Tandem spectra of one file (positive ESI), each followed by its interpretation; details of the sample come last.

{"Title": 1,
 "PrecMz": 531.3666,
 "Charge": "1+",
 "ions": {"81.0703": [48, "C6H9+"], "93.0701": [46, "C7H9+"], "95.0859": [66, "C7H11+"], "105.0702": [34, "C8H9+"], "107.0858": [31, "C8H11+"], "109.1016": [47, "C8H13+"], "121.1015": [41, "C9H13+"], "133.1018": [37, "C10H13+"], "233.1153": [397, "C12H18NaO3+"], "235.1315": [50, "C12H20NaO3+"], "319.2254": [81, "C18H32NaO3+"], "321.2406": [165, "C18H34NaO3+"], "339.2506": [34, "C18H36NaO4+"], "531.3687": [1000, "C30H52NaO6+ precursor"]}}
Composition C30H52NaO6+; not identified further. This scan alone may not settle the call. (p = 0.93). Eluted at 7.0 min.

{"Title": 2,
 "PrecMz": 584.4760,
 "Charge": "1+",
 "ions": {"83.0858": [40, "C6H11+"], "85.1014": [181, "C6H13+"], "87.0443": [56, "C4H7O2+"], "89.0599": [1000, "C4H9O2+"], "97.1014": [52, "C7H13+"], "111.1170": 26, "117.0912": [55, "C6H13O2+"], "133.0861": [456, "C6H13O3+"], "177.1125": [124, "C8H17O4+"], "221.1389": 23, "285.2791": [48, "C18H37O2+"], "329.3053": 25, "371.2286": [45, "C16H35O9+"], "567.4473": [83, "C30H63O9+ (NH3 lost)"]}}
Tentatively CCCCCCCCCCCCCCOCCOCCOCCOCCOCCOCCOCCOCCO or a related isomer (C30H62O9, [M+NH4]+). Class: Organooxygen compounds. (p = 0.65). Eluted at 7.2 min.
Possible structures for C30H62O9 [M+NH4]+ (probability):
- CCCCCCCCCCCCCCOCCOCCOCCOCCOCCOCCOCCOCCO (0.65)
- something else (0.35)

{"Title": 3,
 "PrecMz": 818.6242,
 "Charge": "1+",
 "ions": {"83.0858": [51, "C6H11+"], "85.1014": [412, "C6H13+"], "87.0443": [208, "C4H7O2+"], "89.0599": [1000, "C4H9O2+"], "97.1014": [107, "C7H13+"], "99.1170": [53, "C7H15+"], "111.1171": [45, "C8H15+"], "113.1325": 32, "117.0912": [267, "C6H13O2+"], "133.0861": [260, "C6H13O3+"], "161.1174": [45, "C8H17O3+"], "177.1126": [106, "C8H17O4+"], "257.2478": [105, "C16H33O2+"], "301.2743": [53, "C18H37O3+"]}}
Ion C41H88NO14+, likely [M+NH4]+ of C41H84O14; structure open. (p = 0.81). Eluted at 7.1 min.
Possible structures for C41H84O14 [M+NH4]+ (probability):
- CCCCCCCCCCCCCCCOCCOCCOCCOCCOCCOCCOCCOCCOCCOCCOCCOCCOCCO (0.50)
- something else (0.50)

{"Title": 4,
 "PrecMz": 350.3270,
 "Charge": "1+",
 "ions": {"81.0702": 25, "83.0860": [42, "C6H11+"], "85.1014": [202, "C6H13+"], "89.0599": 1000, "107.0702": [41, "C4H11O3+"], "133.0862": 205, "151.0969": [444, "C6H15O4+"], "162.1976": 29, "195.9861": 27, "246.9615": 28, "272.8076": 28, "329.7327": 34, "333.2994": [147, "C19H41O4+ (NH3 lost)"]}}
Tentatively 2-[2-(2-tridecoxyethoxy)ethoxy]ethanol, CCCCCCCCCCCCCOCCOCCOCCO or a related isomer (C19H40O4, [M+NH4]+). Class: Organooxygen compounds. (p = 0.55). Eluted at 7.0 min.
Possible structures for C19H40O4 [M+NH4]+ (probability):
- 2-[2-(2-tridecoxyethoxy)ethoxy]ethanol, CCCCCCCCCCCCCOCCOCCOCCO (0.55)
- 2-[2-[2-(11-methyldodecoxy)ethoxy]ethoxy]ethanol, CC(C)CCCCCCCCCCOCCOCCOCCO (0.07)
- something else (0.38)

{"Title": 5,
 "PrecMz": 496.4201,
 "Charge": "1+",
 "ions": {"83.0858": 37, "85.1015": [388, "C6H13+"], "87.0443": [78, "C4H7O2+"], "89.0600": 1000, "97.1015": [67, "C7H13+"], "99.1171": 36, "111.1172": [42, "C8H15+"], "117.0913": [44, "C6H13O2+"], "131.1069": [65, "C7H15O2+"], "133.0863": 116, "177.1127": 98, "257.2482": [169, "C16H33O2+"], "451.3636": 29, "479.3969": [49, "C26H55O7+ (NH3 lost)"]}}
Tentatively 3,6,9,12,15,18-Hexaoxadotriacontan-1-ol, CCCCCCCCCCCCCCOCCOCCOCCOCCOCCOCCO or a related isomer (C26H54O7, [M+NH4]+). Class: Organooxygen compounds. (p = 0.53). Eluted at 7.1 min.
Possible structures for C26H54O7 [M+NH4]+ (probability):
- 3,6,9,12,15,18-Hexaoxadotriacontan-1-ol, CCCCCCCCCCCCCCOCCOCCOCCOCCOCCOCCO (0.29)
- CCCCCCCCCCCCOCCOCCOCCOCCOCC(C)OCC(C)O (in silico) (0.04)
- something else (0.67)

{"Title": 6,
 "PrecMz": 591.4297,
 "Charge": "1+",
 "ions": {"81.0702": [137, "C6H9+"], "95.0857": [65, "C7H11+"], "107.0493": 37, "107.0859": 39, "109.1013": [44, "C8H13+"], "121.1016": 32, "123.1171": 29, "135.1168": 29, "145.1016": 38, "149.0963": 28, "157.1016": 38, "159.1177": 26, "411.3630": [1000, "C29H47O+"], "429.3742": 35}}
Tentatively CCC(CCC(C)C1CCC2C3C(=O)C=C4CC(OC5OC(CO)C(O)C(O)C5O)CCC4(C)C3CCC12C)C(C)C or a related isomer (C35H58O7, [M+H]+). Class: Steroids and steroid derivatives. (p = 0.64). Eluted at 7.2 min.
Possible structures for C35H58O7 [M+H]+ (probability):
- CCC(CCC(C)C1CCC2C3C(=O)C=C4CC(OC5OC(CO)C(O)C(O)C5O)CCC4(C)C3CCC12C)C(C)C (0.64)
- something else (0.36)

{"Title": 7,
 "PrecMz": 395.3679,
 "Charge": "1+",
 "ions": {"81.0702": [415, "C6H9+"], "93.0700": [145, "C7H9+"], "95.0857": [378, "C7H11+"], "105.0701": [216, "C8H9+"], "107.0857": [211, "C8H11+"], "109.1014": [178, "C8H13+"], "119.0857": [131, "C9H11+"], "131.0859": [133, "C10H11+"], "133.1014": [312, "C10H13+"], "145.1014": [551, "C11H13+"], "147.1171": [313, "C11H15+"], "159.1172": [473, "C12H15+"], "173.1330": [171, "C13H17+"], "395.3680": [1000, "C29H47+ precursor"]}}
Ion C29H47+, likely [M+H-2H2O]+ of C29H50O2; structure open. Class: Steroids and steroid derivatives. (p = 0.84). Eluted at 7.1 min.

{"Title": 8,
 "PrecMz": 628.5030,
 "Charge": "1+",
 "ions": {"83.0859": [41, "C6H11+"], "85.1015": [181, "C6H13+"], "87.0443": [70, "C4H7O2+"], "89.0599": [1000, "C4H9O2+"], "97.1014": [42, "C7H13+"], "111.1170": 31, "117.0912": [67, "C6H13O2+"], "133.0862": [472, "C6H13O3+"], "177.1125": [133, "C8H17O4+"], "221.1390": 34, "285.2791": [57, "C18H37O2+"], "329.3058": 38, "415.2541": 28, "611.4732": [69, "C32H67O10+ (NH3 lost)"]}}
Tentatively CCCCCCCCCCCCCCOCCOCCOCCOCCOCCOCCOCCOCCOCCO or a related isomer (C32H66O10, [M+NH4]+). Class: Organooxygen compounds. (p = 0.52). Eluted at 7.2 min.

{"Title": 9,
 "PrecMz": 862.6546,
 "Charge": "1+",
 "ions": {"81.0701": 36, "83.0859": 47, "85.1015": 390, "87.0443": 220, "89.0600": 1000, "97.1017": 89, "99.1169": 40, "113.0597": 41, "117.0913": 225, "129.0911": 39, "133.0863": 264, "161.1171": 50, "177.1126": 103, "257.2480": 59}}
Fragments with one fitting formula: 133.0863 C6H13O3+, 117.0913 C6H13O2+, 97.1017 C7H13+, 89.0600 C4H9O2+, 87.0443 C4H7O2+, 85.1015 C6H13+. No formula scored well. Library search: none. Eluted at 7.1 min.

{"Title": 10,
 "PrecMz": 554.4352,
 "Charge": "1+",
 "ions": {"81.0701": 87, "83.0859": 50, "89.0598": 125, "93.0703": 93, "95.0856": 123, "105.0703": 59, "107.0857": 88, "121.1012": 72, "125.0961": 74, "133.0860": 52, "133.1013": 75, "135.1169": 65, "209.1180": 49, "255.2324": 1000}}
Fragments with one fitting formula: 135.1169 C10H15+, 133.1013 C10H13+, 133.0860 C6H13O3+, 121.1012 C9H13+, 107.0857 C8H11+, 105.0703 C8H9+, 95.0856 C7H11+, 93.0703 C7H9+, 89.0598 C4H9O2+, 81.0701 C6H9+. No formula scored well. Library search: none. Eluted at 6.9 min.

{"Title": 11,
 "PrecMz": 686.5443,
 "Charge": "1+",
 "ions": {"83.0858": [53, "C6H11+"], "85.1015": [508, "C6H13+"], "87.0443": [146, "C4H7O2+"], "89.0599": [1000, "C4H9O2+"], "97.1014": [108, "C7H13+"], "99.1170": [71, "C7H15+"], "111.1171": [63, "C8H15+"], "113.1326": [44, "C8H17+"], "117.0912": [255, "C6H13O2+"], "133.0862": [192, "C6H13O3+"], "177.1127": [95, "C8H17O4+"], "213.2217": [43, "C14H29O+"], "257.2480": [110, "C16H33O2+"], "301.2741": [87, "C18H37O3+"]}}
Tentatively CCCCCCCCCCCCCCCOCCOCCOCCOCCOCCOCCOCCOCCOCCOCCO or a related isomer (C35H72O11, [M+NH4]+). Class: Organooxygen compounds. (p = 0.52). Eluted at 7.2 min.

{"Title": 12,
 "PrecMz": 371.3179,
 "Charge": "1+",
 "ions": {"81.0703": [95, "C6H9+"], "83.0857": [68, "C6H11+"], "85.0651": [69, "C5H9O+"], "85.1015": [78, "C6H13+"], "95.0857": [162, "C7H11+"], "97.0650": [1000, "C6H9O+"], "97.1014": [42, "C7H13+"], "109.1014": [106, "C8H13+"], "115.0756": [203, "C6H11O2+"], "119.0859": 37, "131.0856": [41, "C10H11+"], "145.1015": [65, "C11H13+"], "159.1169": [42, "C12H15+"], "239.2366": [52, "C16H31O+"]}}
Best ion formula, uncertain: C22H43O4+. Another ion of the same compound would help confirm this. (p = 0.83). Eluted at 7.1 min.

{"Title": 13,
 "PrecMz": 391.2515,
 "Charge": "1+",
 "ions": {"81.0702": 32, "88.9694": [63, "C2HO2S+"], "95.0857": 26, "109.0649": 22, "109.1013": 22, "130.9800": [114, "C4H3O3S+"], "148.9907": [1000, "C4H5O4S+"], "149.0233": 73, "167.0013": [475, "C4H7O5S+"]}}
Ion C20H39O5S+, likely [M+H]+ of C20H38O5S; structure open. (p = 0.87). Eluted at 7.1 min.
Possible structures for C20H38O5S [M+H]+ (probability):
- CCCCC(CC)COC(=O)CS(=O)CC(=O)OCC(CC)CCCC (in silico) (0.13)
- bis(2-ethylhexyl) 2-hydroxysulfanylbutanedioate, CCCCC(CC)COC(=O)CC(SO)C(=O)OCC(CC)CCCC (0.04)
- something else (0.83)

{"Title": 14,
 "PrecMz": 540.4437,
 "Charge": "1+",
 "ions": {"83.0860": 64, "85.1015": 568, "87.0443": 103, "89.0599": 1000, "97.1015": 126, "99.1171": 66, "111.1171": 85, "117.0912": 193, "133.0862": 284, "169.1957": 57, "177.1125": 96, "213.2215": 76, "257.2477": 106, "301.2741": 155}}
Fragments with one fitting formula: 169.1957 C12H25+, 133.0862 C6H13O3+, 117.0912 C6H13O2+, 111.1171 C8H15+, 99.1171 C7H15+, 97.1015 C7H13+, 89.0599 C4H9O2+, 87.0443 C4H7O2+, 85.1015 C6H13+, 83.0860 C6H11+. No formula scored well. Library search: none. Eluted at 7.1 min.

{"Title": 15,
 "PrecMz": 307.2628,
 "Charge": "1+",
 "ions": {"79.0546": [112, "C6H7+"], "81.0702": [1000, "C6H9+"], "93.0701": [154, "C7H9+"], "95.0857": [921, "C7H11+"], "107.0858": [154, "C8H11+"], "109.1014": [452, "C8H13+"], "121.1014": [180, "C9H13+"], "123.1171": [205, "C9H15+"], "131.0856": [108, "C10H11+"], "135.1170": [137, "C10H15+"], "137.1328": [122, "C10H17+"], "149.1329": [107, "C11H17+"], "173.1328": 112, "307.2637": [177, "C20H35O2+ precursor"]}}
Ion C20H35O2+, likely [M+H]+ of C20H34O2; structure open. Class: Fatty Acyls. (p = 0.97). Eluted at 7.0 min.

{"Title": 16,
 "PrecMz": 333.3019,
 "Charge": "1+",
 "ions": {"81.0703": [57, "C6H9+"], "85.1015": [498, "C6H13+"], "89.0599": 1000, "91.0545": [70, "C7H7+"], "93.0700": [53, "C7H9+"], "95.0859": [84, "C7H11+"], "109.1014": [83, "C8H13+"], "117.0912": [52, "C6H13O2+"], "119.0857": [131, "C9H11+"], "120.0890": 60, "133.0858": 123, "149.0235": 264, "151.0971": [193, "C6H15O4+"], "207.0655": 128}}
Tentatively 2-[2-(2-tridecoxyethoxy)ethoxy]ethanol, CCCCCCCCCCCCCOCCOCCOCCO or a related isomer (C19H40O4, [M+H]+). Class: Organooxygen compounds. (p = 0.51). Eluted at 7.0 min.
Possible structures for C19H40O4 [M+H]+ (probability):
- 2-[2-(2-tridecoxyethoxy)ethoxy]ethanol, CCCCCCCCCCCCCOCCOCCOCCO (0.17)
- something else (0.83)

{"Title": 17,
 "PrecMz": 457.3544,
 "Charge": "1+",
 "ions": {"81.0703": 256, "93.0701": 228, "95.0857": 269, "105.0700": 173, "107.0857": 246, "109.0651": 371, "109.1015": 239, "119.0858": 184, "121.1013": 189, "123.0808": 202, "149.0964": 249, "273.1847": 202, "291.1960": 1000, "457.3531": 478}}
Fragments with one fitting formula: 149.0964 C10H13O+, 123.0808 C8H11O+, 121.1013 C9H13+, 119.0858 C9H11+, 109.1015 C8H13+, 109.0651 C7H9O+, 107.0857 C8H11+, 105.0700 C8H9+, 95.0857 C7H11+, 93.0701 C7H9+, 81.0703 C6H9+. No formula scored well. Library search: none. Eluted at 7.0 min.

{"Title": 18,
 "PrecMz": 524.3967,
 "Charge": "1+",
 "ions": {"81.0703": [338, "C6H9+"], "87.0443": [158, "C4H7O2+"], "93.0700": [205, "C7H9+"], "95.0858": [486, "C7H11+"], "99.0442": [186, "C5H7O2+"], "109.1015": [413, "C8H13+"], "121.1011": [161, "C9H13+"], "123.1171": [229, "C9H15+"], "133.1013": [250, "C10H13+"], "147.1172": [212, "C11H15+"], "169.1239": 256, "183.1382": [582, "C11H19O2+"], "279.2326": [1000, "C18H31O2+"], "297.2430": [157, "C18H33O3+"]}}
Best ion formula, uncertain: C30H54NO6+. This scan alone may not settle the call. (p = 0.59). Eluted at 7.2 min.

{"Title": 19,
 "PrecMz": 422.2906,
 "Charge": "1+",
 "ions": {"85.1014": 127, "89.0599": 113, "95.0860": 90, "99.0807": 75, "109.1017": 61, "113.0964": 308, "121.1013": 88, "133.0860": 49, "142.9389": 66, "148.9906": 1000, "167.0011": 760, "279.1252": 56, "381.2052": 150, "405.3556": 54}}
Best ion formula, uncertain: C24H40NO5+. This scan alone may not settle the call. Much of the strong signal is not assigned to this ion. Eluted at 7.1 min.

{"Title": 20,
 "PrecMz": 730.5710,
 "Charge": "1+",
 "ions": {"83.0858": [58, "C6H11+"], "85.1014": [462, "C6H13+"], "87.0443": [196, "C4H7O2+"], "89.0599": [1000, "C4H9O2+"], "97.1013": [121, "C7H13+"], "99.1169": [56, "C7H15+"], "111.1171": [80, "C8H15+"], "113.1322": 36, "117.0912": [262, "C6H13O2+"], "133.0862": [186, "C6H13O3+"], "177.1127": [110, "C8H17O4+"], "213.2216": [46, "C14H29O+"], "257.2478": [123, "C16H33O2+"], "301.2746": [76, "C18H37O3+"]}}
Tentatively CCCCCCCCCCCCCCCOCCOCCOCCOCCOCCOCCOCCOCCOCCOCCOCCO or a related isomer (C37H76O12, [M+NH4]+). Class: Organooxygen compounds. (p = 0.51). Eluted at 7.2 min.
Possible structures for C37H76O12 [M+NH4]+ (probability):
- CCCCCCCCCCCCCCCOCCOCCOCCOCCOCCOCCOCCOCCOCCOCCOCCO (0.41)
- something else (0.59)

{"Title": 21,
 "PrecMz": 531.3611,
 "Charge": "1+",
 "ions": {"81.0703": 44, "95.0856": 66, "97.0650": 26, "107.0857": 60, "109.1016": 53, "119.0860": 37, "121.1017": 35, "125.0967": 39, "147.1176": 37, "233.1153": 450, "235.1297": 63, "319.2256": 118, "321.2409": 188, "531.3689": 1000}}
Fragments with one fitting formula: 147.1176 C11H15+, 121.1017 C9H13+, 119.0860 C9H11+, 109.1016 C8H13+, 107.0857 C8H11+, 97.0650 C6H9O+, 95.0856 C7H11+, 81.0703 C6H9+. No formula scored well. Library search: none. Eluted at 7.1 min.

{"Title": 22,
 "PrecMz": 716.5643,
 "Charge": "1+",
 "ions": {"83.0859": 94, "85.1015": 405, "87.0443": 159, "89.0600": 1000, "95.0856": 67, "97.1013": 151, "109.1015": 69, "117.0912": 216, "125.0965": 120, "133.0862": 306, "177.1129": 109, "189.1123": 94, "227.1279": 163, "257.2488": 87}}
Fragments with one fitting formula: 133.0862 C6H13O3+, 117.0912 C6H13O2+, 109.1015 C8H13+, 97.1013 C7H13+, 95.0856 C7H11+, 89.0600 C4H9O2+, 87.0443 C4H7O2+, 85.1015 C6H13+, 83.0859 C6H11+. No formula scored well. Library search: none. Eluted at 6.9 min.

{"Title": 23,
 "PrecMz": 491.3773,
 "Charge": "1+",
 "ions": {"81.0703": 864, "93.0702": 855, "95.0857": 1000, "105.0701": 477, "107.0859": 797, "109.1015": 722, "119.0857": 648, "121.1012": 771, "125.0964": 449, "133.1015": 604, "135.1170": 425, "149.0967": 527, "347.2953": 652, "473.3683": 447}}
Tentative formulas, best first: C27H55O5S+ (score 0.51, explains 91%); C29H52N2O2P+ (score 0.10, explains 92%). If right, neutral C27H54O5S, [M+H]+. If C27H55O5S+: peaks explained: 473.3683 C27H53O4S+, 149.0967 C10H13O+, 135.1170 C10H15+, 133.1015 C10H13+, 121.1012 C9H13+, 119.0857 C9H11+, 109.1015 C8H13+, 107.0859 C8H11+, 105.0701 C8H9+, 95.0857 C7H11+, 93.0702 C7H9+, 81.0703 C6H9+. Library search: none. Eluted at 7.1 min.

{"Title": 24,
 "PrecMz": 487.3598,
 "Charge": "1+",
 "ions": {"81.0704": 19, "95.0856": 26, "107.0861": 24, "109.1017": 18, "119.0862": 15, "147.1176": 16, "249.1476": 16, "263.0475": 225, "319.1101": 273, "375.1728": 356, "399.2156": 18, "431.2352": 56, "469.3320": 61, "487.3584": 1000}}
Fragments with one fitting formula: 107.0861 C8H11+, 95.0856 C7H11+, 81.0704 C6H9+. No formula scored well. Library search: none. Eluted at 7.0 min.

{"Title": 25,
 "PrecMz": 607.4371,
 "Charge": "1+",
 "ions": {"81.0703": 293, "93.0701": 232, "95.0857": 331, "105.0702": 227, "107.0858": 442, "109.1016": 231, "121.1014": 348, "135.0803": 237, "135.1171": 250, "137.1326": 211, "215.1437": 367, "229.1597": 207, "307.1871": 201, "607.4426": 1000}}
Tentative formulas, best first: C39H59O5+ (score 0.76, explains 91%). If right, neutral C39H58O5, [M+H]+. If C39H59O5+: peaks explained: 229.1597 C16H21O+, 215.1437 C15H19O+, 137.1326 C10H17+, 135.1171 C10H15+, 135.0803 C9H11O+, 121.1014 C9H13+, 109.1016 C8H13+, 107.0858 C8H11+, 105.0702 C8H9+, 95.0857 C7H11+, 93.0701 C7H9+, 81.0703 C6H9+. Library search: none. Eluted at 7.2 min.

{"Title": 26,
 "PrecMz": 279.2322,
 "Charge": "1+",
 "ions": {"81.0702": [1000, "C6H9+"], "93.0701": [146, "C7H9+"], "95.0857": [959, "C7H11+"], "107.0859": [147, "C8H11+"], "109.1015": [342, "C8H13+"], "121.1013": [145, "C9H13+"], "123.1171": [162, "C9H15+"], "135.1169": [127, "C10H15+"], "137.1327": [107, "C10H17+"], "148.9907": 514, "149.0237": 957, "167.0011": 146, "173.1329": 127, "279.2331": [239, "C18H31O2+ precursor"]}}
Probably FA 18:3, C18H30O2, as [M+H]+. (p = 0.80). Eluted at 7.1 min.

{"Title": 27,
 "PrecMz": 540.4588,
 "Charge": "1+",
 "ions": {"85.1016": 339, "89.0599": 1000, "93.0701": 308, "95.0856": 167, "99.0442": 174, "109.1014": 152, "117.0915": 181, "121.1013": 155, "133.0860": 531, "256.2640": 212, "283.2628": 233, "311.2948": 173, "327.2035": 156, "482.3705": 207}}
Fragments with one fitting formula: 133.0860 C6H13O3+, 121.1013 C9H13+, 117.0915 C6H13O2+, 109.1014 C8H13+, 99.0442 C5H7O2+, 95.0856 C7H11+, 93.0701 C7H9+, 89.0599 C4H9O2+, 85.1016 C6H13+. No formula scored well. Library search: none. Eluted at 7.1 min.

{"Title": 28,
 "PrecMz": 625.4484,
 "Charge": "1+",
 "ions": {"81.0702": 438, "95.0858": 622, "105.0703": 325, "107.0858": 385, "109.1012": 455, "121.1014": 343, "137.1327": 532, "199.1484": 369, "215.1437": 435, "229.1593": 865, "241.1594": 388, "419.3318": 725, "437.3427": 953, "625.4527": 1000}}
Tentative formulas, best first: C39H61O6+ (score 0.88, explains 100%). If right, neutral C39H60O6, [M+H]+. If C39H61O6+: assigned ions: 437.3427 C30H45O2+, 419.3318 C30H43O+, 241.1594 C17H21O+, 229.1593 C16H21O+, 215.1437 C15H19O+, 199.1484 C15H19+, 137.1327 C10H17+, 121.1014 C9H13+, 109.1012 C8H13+, 107.0858 C8H11+, 105.0703 C8H9+, 95.0858 C7H11+, 81.0702 C6H9+. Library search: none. Eluted at 7.2 min.

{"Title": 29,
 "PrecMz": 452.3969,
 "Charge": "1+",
 "ions": {"83.0858": [62, "C6H11+"], "85.1014": [516, "C6H13+"], "87.0444": [72, "C4H7O2+"], "89.0599": 1000, "95.0854": [71, "C7H11+"], "97.1014": [104, "C7H13+"], "99.1170": [70, "C7H15+"], "111.1172": [73, "C8H15+"], "117.0913": [67, "C6H13O2+"], "133.0862": 379, "169.1957": [61, "C12H25+"], "239.1496": [302, "C10H23O6+"], "301.2745": 128, "435.3689": [86, "C24H51O6+ (NH3 lost)"]}}
Tentatively CCCCCCCCCCCCCCOCCOCCOCCOCCOCCO or a related isomer (C24H50O6, [M+NH4]+). Class: Organooxygen compounds. (p = 0.66). Eluted at 7.2 min.
Possible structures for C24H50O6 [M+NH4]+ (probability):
- CCCCCCCCCCCCCCOCCOCCOCCOCCOCCO (0.66)
- something else (0.34)

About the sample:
Organism listed for the study: Homo sapiens
Mass spectrometer: Q Exactive
Study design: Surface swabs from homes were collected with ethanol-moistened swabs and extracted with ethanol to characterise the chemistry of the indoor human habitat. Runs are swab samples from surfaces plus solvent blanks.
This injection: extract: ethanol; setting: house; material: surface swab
Project: Homechem LCMS data
